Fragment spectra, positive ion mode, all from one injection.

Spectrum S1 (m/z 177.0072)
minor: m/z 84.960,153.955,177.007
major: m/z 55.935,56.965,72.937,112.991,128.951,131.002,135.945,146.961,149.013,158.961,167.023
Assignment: Likely inorganic or metal-containing ion. Confidence 0.80. Retention time: 87 s.

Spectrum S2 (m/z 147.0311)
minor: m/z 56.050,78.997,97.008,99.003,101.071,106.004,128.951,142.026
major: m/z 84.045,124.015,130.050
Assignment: Low-mass fragments fit 84.045 C4H6NO+. Retention time: 79 s.

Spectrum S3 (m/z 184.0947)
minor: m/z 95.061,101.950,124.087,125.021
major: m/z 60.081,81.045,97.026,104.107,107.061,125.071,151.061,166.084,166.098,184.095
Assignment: [M+Na]+ of C7H15NO3; best candidate, uncertain: Carnitine, C[N+](C)(C)CC(O)CC(=O)O. A better scan would help confirm this. Confidence 0.66. Retention time: 88 s.
Peaks: 60.081: C3H10N+ loss of C4H5NaO3; 97.026: C3H6NaO2+ loss of C4H9NO; 104.107: C5H14NO+ loss of C2HNaO2; 125.021: C4H6NaO3+ loss of C3H9N; 166.084: C7H13NNaO2+ loss of H2O; 184.095: precursor
Chance of each structure for C7H16NO3 [M+Na]+: 0.66 Carnitine, C[N+](C)(C)CC(O)CC(=O)O; 0.34 not listed

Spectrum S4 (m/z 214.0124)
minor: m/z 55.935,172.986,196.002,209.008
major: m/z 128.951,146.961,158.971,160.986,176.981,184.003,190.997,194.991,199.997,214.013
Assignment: Likely inorganic or metal-containing ion. Confidence 0.80. Retention time: 97 s.

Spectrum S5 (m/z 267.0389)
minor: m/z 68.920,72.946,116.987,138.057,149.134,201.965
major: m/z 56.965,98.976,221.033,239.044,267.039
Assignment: Probably not a sample metabolite as such: calcium adduct ion, CaC7H15O8+. Confidence 0.81. Retention time: 82 s.

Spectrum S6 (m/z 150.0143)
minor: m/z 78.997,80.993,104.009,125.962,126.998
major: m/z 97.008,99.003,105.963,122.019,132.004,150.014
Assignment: Mass differences fit H2O to 132.004, CO to 122.019. Retention time: 64 s.

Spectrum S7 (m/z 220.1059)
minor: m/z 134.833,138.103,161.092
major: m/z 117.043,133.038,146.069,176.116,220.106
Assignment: [M+Na]+ of C9H15N3O2; best candidate, uncertain: Hercynine, C[N+](C)(C)C(Cc1cnc[nH]1)C(=O)[O-]. Confidence 0.57. Retention time: 71 s.
Peaks: 117.043: C5H6N2Na+ loss of C4H9NO2; 133.038: C5H6N2NaO+ loss of C4H9NO; 138.103: C7H12N3+ loss of C2H3NaO2; 146.069: C6H9N3Na+ loss of C3H6O2; 176.116: C8H15N3Na+ loss of CO2; 220.106: precursor
Chance of each structure for C9H15N3O2 [M+Na]+: 0.57 Hercynine, C[N+](C)(C)C(Cc1cnc[nH]1)C(=O)[O-]; 0.43 not listed

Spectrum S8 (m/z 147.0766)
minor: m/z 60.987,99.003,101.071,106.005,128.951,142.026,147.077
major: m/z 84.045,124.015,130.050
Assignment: Likely formula C5H10N2O3 ([M+H]+, ion C5H11N2O3+). A better scan would help confirm this. Confidence 0.76. Retention time: 78 s.
Peaks: 84.045: C4H6NO+ loss of CH5NO2; 101.071: C4H9N2O+ loss of CH2O2; 130.050: C5H8NO3+ loss of NH3; 147.077: precursor
Chance of each structure for C5H10N2O3 [M+H]+: 0.16 3-acetamido-3-aminopropanoic acid, CC(=O)NC(N)CC(=O)O; 0.12 3,5-diamino-5-oxopentanoic acid, NC(=O)CC(N)CC(=O)O; 0.72 not listed

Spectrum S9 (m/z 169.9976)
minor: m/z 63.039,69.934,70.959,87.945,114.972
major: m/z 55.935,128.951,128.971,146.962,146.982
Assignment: Likely inorganic or metal-containing ion. Confidence 0.80. Retention time: 34 s.

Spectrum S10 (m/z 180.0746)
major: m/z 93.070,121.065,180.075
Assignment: Composition C6H11N3NaO2+; not identified further. This ion alone may not settle the call. Retention time: 96 s.

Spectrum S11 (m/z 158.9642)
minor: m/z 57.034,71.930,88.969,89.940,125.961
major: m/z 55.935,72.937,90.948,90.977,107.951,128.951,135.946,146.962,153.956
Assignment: Likely inorganic or metal-containing ion. Confidence 0.80. Retention time: 71 s.

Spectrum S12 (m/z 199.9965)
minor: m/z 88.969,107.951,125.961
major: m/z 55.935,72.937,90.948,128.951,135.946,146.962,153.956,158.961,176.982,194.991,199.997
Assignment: Likely inorganic or metal-containing ion. Confidence 0.80. Retention time: 35 s.

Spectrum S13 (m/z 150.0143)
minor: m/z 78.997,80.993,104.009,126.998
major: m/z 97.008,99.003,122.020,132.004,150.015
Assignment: Mass differences fit H2O to 132.004, CO to 122.020. Retention time: 90 s.

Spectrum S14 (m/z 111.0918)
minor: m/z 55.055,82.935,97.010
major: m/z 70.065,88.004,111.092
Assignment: Composition C6H11N2+; not identified further. Retention time: 32 s.

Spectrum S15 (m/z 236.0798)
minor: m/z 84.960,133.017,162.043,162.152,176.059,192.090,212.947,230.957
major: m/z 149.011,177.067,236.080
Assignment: [M+K]+ of C9H15N3O2; best candidate, uncertain: Hercynine, C[N+](C)(C)C(Cc1cnc[nH]1)C(=O)[O-]. This ion alone may not settle the call. Confidence 0.65. Retention time: 73 s.
Peaks: 133.017: C5H6KN2+ loss of C4H9NO2; 149.011: C5H6KN2O+ loss of C4H9NO; 162.043: C6H9KN3+ loss of C3H6O2; 176.059: C7H11KN3+ loss of C2H4O2; 192.090: C8H15KN3+ loss of CO2; 236.080: precursor

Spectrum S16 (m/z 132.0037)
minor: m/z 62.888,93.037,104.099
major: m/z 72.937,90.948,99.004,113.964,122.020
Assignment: Likely inorganic or metal-containing ion. Confidence 0.80. Retention time: 76 s.

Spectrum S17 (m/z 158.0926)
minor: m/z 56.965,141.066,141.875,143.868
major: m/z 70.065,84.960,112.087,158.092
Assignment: Likely formula C6H11N3O2 ([M+H]+, ion C6H12N3O2+). Class: Carboxylic acids and derivatives. Confidence 0.85. Retention time: 94 s.
Peaks: 70.065: C4H8N+ loss of C2H4N2O2; 112.087: C5H10N3+ loss of CH2O2; 141.066: C6H9N2O2+ loss of NH3; 158.092: precursor
Chance of each structure for C6H11N3O2 [M+H]+: 0.10 NC1=NCCCC(C(=O)O)N1; 0.04 2-amino-5-(cyanoamino)pentanoic acid, N#CNCCCC(N)C(=O)O; 0.86 not listed

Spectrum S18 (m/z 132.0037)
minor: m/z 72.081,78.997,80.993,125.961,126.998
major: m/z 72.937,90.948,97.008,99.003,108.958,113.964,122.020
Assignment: Likely inorganic or metal-containing ion. Confidence 0.80. Retention time: 38 s.

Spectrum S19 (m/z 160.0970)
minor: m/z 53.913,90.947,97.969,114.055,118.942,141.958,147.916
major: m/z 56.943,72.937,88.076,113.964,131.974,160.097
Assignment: Composition C7H14NO3+; not identified further. A better scan would help confirm this. Retention time: 85 s.

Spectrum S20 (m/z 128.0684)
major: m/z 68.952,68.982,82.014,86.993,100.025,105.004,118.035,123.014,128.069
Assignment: Composition C4H11NNaO2+; not identified further. This ion alone may not settle the call. Some main peaks are unassigned, so the spectrum may be mixed. Retention time: 74 s.

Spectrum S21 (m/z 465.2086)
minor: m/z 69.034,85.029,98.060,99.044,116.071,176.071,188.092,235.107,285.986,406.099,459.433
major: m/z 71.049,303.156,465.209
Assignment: Tentatively COC1=C(NC(CCC(N)=O)COC2OC(CO)C(O)C(O)C2O)CC(O)(CO)CC1=O or a related isomer (C19H32N2O11, [M+H]+). Confidence 0.51. Retention time: 91 s.
Peaks: 69.034: C4H5O+; 71.049: C4H7O+; 85.029: C4H5O2+; 98.060: C5H8NO+; 99.044: C5H7O2+; 116.071: C5H10NO2+; 176.071: C10H10NO2+; 188.092: C8H14NO4+; 303.156: C13H23N2O6+ loss of C6H10O5; 465.209: precursor
Chance of each structure for C19H32N2O11 [M+H]+: 0.24 COC1=C(NC(CCC(N)=O)COC2OC(CO)C(O)C(O)C2O)CC(O)(CO)CC1=O; 0.05 COC1=C(NC(CCC(N)=O)COC2C(CO)OC(O)C(O)C2O)CC(O)(CO)CC1=O; 0.71 not listed

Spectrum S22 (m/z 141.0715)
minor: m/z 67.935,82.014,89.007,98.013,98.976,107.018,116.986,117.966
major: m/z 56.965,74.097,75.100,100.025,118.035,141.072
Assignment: No confident match or formula. Retention time: 82 s.

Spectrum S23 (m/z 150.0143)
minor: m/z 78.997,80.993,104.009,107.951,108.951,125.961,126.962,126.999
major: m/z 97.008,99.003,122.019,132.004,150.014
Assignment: Mass differences fit H2O to 132.004, CO to 122.019. Retention time: 39 s.

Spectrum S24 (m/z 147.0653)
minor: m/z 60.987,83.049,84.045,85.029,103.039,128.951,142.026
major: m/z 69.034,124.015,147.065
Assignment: Composition C6H11O4+; not identified further. Some main peaks are unassigned, so the spectrum may be mixed. Retention time: 84 s.

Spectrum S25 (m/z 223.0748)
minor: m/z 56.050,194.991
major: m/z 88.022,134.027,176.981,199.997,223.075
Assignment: Likely Cystathionine, NC(CCSCC(N)C(=O)O)C(=O)O (C7H14N2O4S, [M+H]+). Confidence 0.87. Retention time: 76 s.
Peaks: 56.050: C3H6N+ loss of C4H9NO4S; 88.022: C3H6NS+ loss of C4H9NO4; 134.027: C4H8NO2S+ loss of C3H7NO2; 223.075: precursor
Chance of each structure for C7H14N2O4S [M+H]+: 0.87 Cystathionine, NC(CCSCC(N)C(=O)O)C(=O)O; 0.13 not listed

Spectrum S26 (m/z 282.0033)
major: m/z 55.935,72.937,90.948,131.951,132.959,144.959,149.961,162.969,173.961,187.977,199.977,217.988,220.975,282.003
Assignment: Likely inorganic or metal-containing ion. Confidence 0.80. Retention time: 83 s.

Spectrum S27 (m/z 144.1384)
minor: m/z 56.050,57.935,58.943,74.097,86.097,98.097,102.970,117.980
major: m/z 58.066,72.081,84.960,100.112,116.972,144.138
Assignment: Composition C8H18NO+; not identified further. Confidence 0.91. Retention time: 31 s.
Peaks: 56.050: C3H6N+ loss of C5H12O; 58.066: C3H8N+ loss of C5H10O; 72.081: C4H10N+ loss of C4H8O; 74.097: C4H12N+ loss of C4H6O; 86.097: C5H12N+ loss of C3H6O; 98.097: C6H12N+ loss of C2H6O; 100.112: C6H14N+ loss of C2H4O; 144.138: precursor

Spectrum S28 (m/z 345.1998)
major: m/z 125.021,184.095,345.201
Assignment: [2M+Na]+ of C7H15NO3; best candidate, uncertain: Carnitine, C[N+](C)(C)CC(O)CC(=O)O. This ion alone may not settle the call. Confidence 0.62. Retention time: 80 s.
Peaks: 125.021: C4H6NaO3+; 184.095: C7H15NNaO3+ loss of C7H15NO3; 345.201: precursor

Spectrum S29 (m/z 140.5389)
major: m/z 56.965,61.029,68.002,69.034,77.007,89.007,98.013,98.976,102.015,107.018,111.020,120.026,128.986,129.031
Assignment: No confident match or formula. Retention time: 82 s.

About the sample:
Organism: Camellia sinensis
MS platform: Thermo Q-Exactive Focus
Material: dark tea leaves
Data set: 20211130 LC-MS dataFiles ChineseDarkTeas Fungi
Keywords: Chinese dark teas, fungi
Accession: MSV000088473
